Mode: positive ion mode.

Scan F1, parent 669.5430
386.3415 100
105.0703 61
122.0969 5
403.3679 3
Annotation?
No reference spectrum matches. Formula: undetermined. Small ions: 122.0969 C8H12N+, 105.0703 C8H9+. Elutes at 24.1 min.

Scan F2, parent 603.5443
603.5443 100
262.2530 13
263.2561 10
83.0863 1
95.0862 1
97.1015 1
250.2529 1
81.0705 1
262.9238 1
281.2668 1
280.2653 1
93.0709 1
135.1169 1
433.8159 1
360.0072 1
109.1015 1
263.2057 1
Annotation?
Best ion formula, uncertain: C36H72N2NaO3+. This ion alone may not settle the call. Elutes at 24.1 min.

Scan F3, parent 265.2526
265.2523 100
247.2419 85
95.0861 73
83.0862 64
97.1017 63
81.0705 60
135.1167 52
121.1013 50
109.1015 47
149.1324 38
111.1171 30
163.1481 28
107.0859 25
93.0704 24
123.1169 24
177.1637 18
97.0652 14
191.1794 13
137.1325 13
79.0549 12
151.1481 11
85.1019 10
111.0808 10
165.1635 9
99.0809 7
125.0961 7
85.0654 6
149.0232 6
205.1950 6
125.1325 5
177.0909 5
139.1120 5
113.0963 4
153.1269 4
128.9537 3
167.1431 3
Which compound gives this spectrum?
Peaks explained: 97.1017 C7H13+, 95.0861 C7H11+, 83.0862 C6H11+. Composition C18H33O+; not identified further. Elutes at 24.5 min.

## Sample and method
Sample origin: Homo sapiens
MS platform: Exactive (Thermo Scientific)
Strain: HepG2
Extract: chloroform/methanol
Treatment: palmitate
Material: hepatoma cells
Project: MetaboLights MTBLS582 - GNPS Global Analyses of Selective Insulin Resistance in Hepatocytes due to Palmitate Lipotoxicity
Tags: Homo sapiens
